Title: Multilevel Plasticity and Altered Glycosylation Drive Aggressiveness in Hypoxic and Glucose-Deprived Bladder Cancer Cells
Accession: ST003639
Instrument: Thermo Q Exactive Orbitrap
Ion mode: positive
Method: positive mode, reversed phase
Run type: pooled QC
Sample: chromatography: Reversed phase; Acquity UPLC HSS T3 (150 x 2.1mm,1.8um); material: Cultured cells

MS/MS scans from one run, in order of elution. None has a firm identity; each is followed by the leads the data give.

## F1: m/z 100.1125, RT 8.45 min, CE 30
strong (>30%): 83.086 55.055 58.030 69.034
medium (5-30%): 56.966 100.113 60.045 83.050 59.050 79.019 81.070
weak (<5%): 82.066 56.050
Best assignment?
Ion formula C6H14N+; adduct and structure open. Class: Organonitrogen compounds. This scan alone may not settle the call. Estimated probability 0.98. The spectrum may be mixed.
Peak assignments: 55.055 = C4H7+ (loss of C2H7N); 56.050 = C3H6N+ (loss of C3H8); 83.086 = C6H11+ (loss of NH3); 100.113 = C6H14N+ precursor

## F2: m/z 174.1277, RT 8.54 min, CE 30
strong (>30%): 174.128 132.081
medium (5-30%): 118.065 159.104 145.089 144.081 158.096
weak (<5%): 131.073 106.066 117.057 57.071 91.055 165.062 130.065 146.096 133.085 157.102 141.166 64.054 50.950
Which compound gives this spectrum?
Likely 2,2,4-Trimethyl-1,2-dihydroquinoline, CC1=CC(C)(C)Nc2ccccc21 (C12H15N, [M+H]+). Class: Quinolines and derivatives. Estimated probability 0.88.
Peak assignments: 106.066 = C7H8N+ (loss of C5H8); 118.065 = C8H8N+ (loss of C4H8); 132.081 = C9H10N+ (loss of C3H6); 144.081 = C10H10N+ (loss of C2H6); 145.089 = C10H11N+•; 158.096 = C11H12N+ (loss of CH4); 159.104 = C11H13N+•; 174.128 = C12H16N+ precursor
Structure candidates for C12H15N [M+H]+, most likely first: 2,2,4-Trimethyl-1,2-dihydroquinoline, CC1=CC(C)(C)Nc2ccccc21: 0.88; other: 0.12

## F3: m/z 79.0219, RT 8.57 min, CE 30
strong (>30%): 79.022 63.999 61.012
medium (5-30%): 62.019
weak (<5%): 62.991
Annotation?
Tentative composition C2H7OS+. Estimated probability 0.90.
Peak assignments: 61.012 = C2H5S+ (loss of H2O); 79.022 = C2H7OS+ precursor
Structure candidates for C2H6OS [M+H]+, most likely first: Dimethyl sulfoxide, C[S+](C)[O-]: 0.41; 2-Mercaptoethanol, OCCS: 0.04; other: 0.55

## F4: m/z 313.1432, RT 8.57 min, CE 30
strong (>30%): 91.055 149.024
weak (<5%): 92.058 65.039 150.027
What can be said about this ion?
[M+H]+ of C19H20O4; probably Benzyl butyl phthalate, CCCCOC(=O)c1ccccc1C(=O)OCc1ccccc1 or a near isomer. Class: Benzene and substituted derivatives. Estimated probability 0.86.
Peak assignments: 91.055 = C7H7+; 149.024 = C8H5O3+
Structure candidates for C19H20O4 [M+H]+, most likely first: Benzyl butyl phthalate, CCCCOC(=O)c1ccccc1C(=O)OCc1ccccc1: 0.86; other: 0.14

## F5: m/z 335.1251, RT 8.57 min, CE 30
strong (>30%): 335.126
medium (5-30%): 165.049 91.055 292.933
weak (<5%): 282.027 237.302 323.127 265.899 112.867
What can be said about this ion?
Ion formula C19H20NaO4+; adduct and structure open. This ion alone may not settle the call.

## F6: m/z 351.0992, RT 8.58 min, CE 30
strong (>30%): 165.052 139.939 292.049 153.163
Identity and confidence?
Ion formula C19H20KO4+; adduct and structure open. This ion alone may not settle the call. Much of the strong signal is not assigned to this ion.

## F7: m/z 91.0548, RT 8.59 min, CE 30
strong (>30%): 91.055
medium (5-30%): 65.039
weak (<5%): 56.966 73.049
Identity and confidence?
Tentative composition C7H7+. Estimated probability 0.70. The spectrum may be mixed.
Peak assignments: 65.039 = C5H5+ (loss of C2H2); 91.055 = C7H7+ precursor

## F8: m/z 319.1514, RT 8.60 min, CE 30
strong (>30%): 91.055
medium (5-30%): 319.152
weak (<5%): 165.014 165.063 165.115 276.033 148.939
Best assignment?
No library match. Formula: undetermined. By mass alone: 91.055 C7H7+. Commonly read as 91.055 (benzyl or tropylium), though other structures fit.

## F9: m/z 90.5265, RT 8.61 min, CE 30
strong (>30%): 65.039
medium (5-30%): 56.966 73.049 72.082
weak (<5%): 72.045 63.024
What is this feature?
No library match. Formula: undetermined. The spectrum may be mixed.

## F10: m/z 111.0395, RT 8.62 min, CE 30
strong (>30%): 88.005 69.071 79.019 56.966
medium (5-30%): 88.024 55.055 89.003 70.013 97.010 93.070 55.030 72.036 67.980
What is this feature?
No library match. Formula: undetermined. The spectrum may be mixed.

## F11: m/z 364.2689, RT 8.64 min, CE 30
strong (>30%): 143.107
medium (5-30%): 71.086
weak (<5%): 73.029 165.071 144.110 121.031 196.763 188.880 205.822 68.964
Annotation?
Ion C18H38NO6+, likely [M+NH4]+ of C18H34O6; structure open. Estimated probability 0.88.
Peak assignments: 71.086 = C5H11+; 143.107 = C8H15O2+
Structure candidates for C18H34O6 [M+NH4]+, most likely first: CCC(CC)C(=O)OCCOCCOCCOC(=O)C(CC)CC: 0.10; CCC(C)(C)C(=O)OCCOCCOCCOC(=O)C(C)(C)CC: 0.07; other: 0.83

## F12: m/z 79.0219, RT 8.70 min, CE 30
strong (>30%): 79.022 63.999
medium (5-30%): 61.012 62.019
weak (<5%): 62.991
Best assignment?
Tentative composition C2H7OS+. Estimated probability 0.90.
Peak assignments: 61.012 = C2H5S+ (loss of H2O); 79.022 = C2H7OS+ precursor
Structure candidates for C2H6OS [M+H]+, most likely first: Dimethyl sulfoxide, C[S+](C)[O-]: 0.41; 2-Mercaptoethanol, OCCS: 0.04; other: 0.55

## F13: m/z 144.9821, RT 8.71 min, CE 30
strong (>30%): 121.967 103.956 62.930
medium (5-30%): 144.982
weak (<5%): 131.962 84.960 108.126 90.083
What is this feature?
Reads as inorganic or metal-containing ion. Estimated probability 0.80.

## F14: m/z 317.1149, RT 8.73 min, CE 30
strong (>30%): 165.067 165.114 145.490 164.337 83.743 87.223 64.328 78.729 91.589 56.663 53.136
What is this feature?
Ion formula C16H22KO4+; adduct and structure open. This ion alone may not settle the call. Much of the strong signal is not assigned to this ion.

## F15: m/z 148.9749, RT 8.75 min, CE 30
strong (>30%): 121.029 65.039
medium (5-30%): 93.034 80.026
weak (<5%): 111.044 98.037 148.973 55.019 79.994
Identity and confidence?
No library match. Formula: undetermined. The spectrum may be mixed.
